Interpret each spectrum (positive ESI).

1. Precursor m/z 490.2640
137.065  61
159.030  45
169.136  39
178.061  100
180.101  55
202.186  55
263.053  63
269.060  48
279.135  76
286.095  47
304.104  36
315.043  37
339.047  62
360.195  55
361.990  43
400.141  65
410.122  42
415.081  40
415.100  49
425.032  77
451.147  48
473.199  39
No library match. Formula: undetermined. Observed at 199 s.

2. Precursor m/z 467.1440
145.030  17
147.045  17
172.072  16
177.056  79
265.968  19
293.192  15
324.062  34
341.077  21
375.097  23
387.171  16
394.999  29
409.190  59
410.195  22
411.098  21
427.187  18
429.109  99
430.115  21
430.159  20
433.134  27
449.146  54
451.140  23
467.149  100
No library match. Formula: undetermined. By mass alone: 172.072 C6H10N3O3+. Observed at 204 s.

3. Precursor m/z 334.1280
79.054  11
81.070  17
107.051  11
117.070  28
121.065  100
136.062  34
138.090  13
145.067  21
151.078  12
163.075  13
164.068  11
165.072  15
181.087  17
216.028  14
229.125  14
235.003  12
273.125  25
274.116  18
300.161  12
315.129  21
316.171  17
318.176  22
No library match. Formula: undetermined. By mass alone: 121.065 C8H9O+, 117.070 C9H9+, 81.070 C6H9+, 79.054 C6H7+. Observed at 197 s.

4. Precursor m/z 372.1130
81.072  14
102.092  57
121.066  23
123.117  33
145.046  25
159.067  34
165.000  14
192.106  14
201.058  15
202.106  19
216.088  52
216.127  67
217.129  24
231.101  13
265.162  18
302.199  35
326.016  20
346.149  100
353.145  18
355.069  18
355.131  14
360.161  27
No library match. Formula: undetermined. By mass alone: 159.067 C8H7N4+, 123.117 C9H15+. Observed at 195 s.

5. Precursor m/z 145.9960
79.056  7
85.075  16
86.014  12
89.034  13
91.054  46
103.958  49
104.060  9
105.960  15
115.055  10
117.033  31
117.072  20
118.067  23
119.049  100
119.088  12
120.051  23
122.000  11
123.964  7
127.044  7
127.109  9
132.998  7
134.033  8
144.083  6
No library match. Formula: undetermined. Observed at 199 s.

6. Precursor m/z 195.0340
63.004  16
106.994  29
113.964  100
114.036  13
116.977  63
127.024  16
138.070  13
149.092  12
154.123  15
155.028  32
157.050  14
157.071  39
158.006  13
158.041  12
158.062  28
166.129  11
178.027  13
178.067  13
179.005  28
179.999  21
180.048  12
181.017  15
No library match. Formula: undetermined. Observed at 196 s.

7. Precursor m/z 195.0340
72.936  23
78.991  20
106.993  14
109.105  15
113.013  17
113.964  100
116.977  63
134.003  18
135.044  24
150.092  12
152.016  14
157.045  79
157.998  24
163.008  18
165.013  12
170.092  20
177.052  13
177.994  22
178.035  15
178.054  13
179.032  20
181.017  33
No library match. Formula: undetermined. Mass differences fit CH4O to 163.008. Observed at 195 s.

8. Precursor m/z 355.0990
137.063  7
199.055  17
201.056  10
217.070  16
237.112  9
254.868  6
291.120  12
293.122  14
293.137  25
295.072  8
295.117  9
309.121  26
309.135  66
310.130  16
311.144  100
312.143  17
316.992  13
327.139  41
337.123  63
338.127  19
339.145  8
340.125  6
Likely metal adduct ion. Observed at 204 s.

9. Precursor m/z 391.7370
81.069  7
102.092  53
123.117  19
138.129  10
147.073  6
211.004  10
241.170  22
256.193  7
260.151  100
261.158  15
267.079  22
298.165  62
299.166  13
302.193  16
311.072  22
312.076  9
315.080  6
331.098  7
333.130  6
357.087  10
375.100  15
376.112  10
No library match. Formula: undetermined. By mass alone: 123.117 C9H15+. Observed at 203 s.

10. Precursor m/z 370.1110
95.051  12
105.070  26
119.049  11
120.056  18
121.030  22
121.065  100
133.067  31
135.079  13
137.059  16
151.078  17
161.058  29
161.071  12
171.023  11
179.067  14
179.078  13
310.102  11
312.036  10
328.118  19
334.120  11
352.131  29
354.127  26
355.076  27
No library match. Formula: undetermined. By mass alone: 121.065 C8H9O+, 105.070 C8H9+. Observed at 199 s.

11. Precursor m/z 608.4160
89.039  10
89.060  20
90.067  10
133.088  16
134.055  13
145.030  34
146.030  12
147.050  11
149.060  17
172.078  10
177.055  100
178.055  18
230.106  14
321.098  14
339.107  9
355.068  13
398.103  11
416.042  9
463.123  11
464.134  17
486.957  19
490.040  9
Ion formula probably C34H58NO8+. Observed at 201 s.

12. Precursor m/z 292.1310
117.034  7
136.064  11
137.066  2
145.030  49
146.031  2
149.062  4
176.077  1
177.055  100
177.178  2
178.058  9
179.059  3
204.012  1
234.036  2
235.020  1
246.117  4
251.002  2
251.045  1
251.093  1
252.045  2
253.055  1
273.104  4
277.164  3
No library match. Candidate ion formulas, none certain: C12H23NO5P+, score 0.33. Observed at 201 s.

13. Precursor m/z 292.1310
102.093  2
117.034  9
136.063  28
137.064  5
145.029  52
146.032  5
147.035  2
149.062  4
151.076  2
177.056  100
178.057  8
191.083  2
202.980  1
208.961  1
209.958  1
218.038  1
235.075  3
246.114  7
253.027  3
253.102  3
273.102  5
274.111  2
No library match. Candidate ion formulas, none certain: C12H23NO5P+, score 0.36. Observed at 201 s.

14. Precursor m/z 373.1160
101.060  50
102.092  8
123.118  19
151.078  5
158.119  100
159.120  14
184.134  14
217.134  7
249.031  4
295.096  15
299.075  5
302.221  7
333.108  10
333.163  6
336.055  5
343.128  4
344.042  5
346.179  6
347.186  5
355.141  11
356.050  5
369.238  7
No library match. Formula: undetermined. By mass alone: 102.092 C5H12NO+, 101.060 C5H9O2+. Observed at 204 s.

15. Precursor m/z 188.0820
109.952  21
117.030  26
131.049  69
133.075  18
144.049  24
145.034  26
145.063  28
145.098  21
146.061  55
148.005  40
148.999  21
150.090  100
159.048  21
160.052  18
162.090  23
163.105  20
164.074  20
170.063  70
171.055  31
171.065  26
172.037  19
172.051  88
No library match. Formula: undetermined. Mass differences fit NH3 to 171.055. Observed at 198 s.

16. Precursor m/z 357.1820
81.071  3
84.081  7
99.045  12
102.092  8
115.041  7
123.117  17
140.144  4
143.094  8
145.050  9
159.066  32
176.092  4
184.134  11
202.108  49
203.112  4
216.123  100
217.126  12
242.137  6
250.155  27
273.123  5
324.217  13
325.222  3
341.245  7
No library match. Candidate ion formulas, none certain: C20H25N2O4+, score 0.79. If right, neutral C20H24N2O4, [M+H]+. If C20H25N2O4+: fragment formulas: 273.123 C15H17N2O3+, 216.123 C10H18NO4+, 202.108 C9H16NO4+, 184.134 C10H18NO2+, 159.066 C7H11O4+, 145.050 C6H9O4+, 123.117 C9H15+, 102.092 C5H12NO+, 99.045 C5H7O2+, 84.081 C5H10N+. Observed at 197 s.

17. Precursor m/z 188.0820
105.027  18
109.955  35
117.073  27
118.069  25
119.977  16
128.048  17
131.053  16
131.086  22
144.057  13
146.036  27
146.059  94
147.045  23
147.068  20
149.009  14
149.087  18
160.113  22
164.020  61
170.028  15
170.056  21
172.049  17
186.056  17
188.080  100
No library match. Formula: undetermined. Mass differences fit C3H6 to 146.036. Observed at 197 s.

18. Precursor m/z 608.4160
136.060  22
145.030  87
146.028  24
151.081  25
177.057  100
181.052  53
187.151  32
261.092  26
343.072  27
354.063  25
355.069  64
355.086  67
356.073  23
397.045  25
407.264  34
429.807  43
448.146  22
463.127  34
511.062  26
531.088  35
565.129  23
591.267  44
Ion formula probably C34H58NO8+. Much of the strong signal is not assigned to this ion. Observed at 202 s.

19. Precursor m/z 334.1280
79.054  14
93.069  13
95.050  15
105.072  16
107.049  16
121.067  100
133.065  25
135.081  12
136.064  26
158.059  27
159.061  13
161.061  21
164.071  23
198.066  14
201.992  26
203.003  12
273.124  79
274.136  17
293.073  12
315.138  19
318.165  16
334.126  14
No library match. Formula: undetermined. By mass alone: 135.081 C9H11O+, 79.054 C6H7+. Observed at 196 s.

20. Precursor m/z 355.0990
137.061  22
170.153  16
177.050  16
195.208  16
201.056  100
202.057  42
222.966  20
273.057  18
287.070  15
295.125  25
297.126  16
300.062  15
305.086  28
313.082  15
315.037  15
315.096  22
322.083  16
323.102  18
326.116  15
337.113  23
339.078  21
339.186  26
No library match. Formula: undetermined. By mass alone: 137.061 C8H9O2+. Observed at 204 s.

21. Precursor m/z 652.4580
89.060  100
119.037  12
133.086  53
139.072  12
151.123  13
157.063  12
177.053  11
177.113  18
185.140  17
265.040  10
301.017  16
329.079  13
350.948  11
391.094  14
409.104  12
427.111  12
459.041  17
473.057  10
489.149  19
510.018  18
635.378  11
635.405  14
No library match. Formula: undetermined. By mass alone: 151.123 C9H15N2+, 133.086 C6H13O3+, 89.060 C4H9O2+. Possible markers: 133.086 (polyethylene glycol unit), 89.060 (polyethylene glycol unit). Observed at 203 s.

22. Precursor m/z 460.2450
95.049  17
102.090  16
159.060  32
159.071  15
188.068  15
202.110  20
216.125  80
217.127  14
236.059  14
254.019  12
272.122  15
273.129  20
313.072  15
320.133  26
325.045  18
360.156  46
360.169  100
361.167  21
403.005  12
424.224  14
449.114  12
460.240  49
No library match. Formula: undetermined. Mass differences fit 2 H2O to 424.224. Observed at 197 s.

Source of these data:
Organism: Lecanicillium psalliotae
Mass spectrometer: Xevo TQ MS
Medium: oats
Strain: H35
Data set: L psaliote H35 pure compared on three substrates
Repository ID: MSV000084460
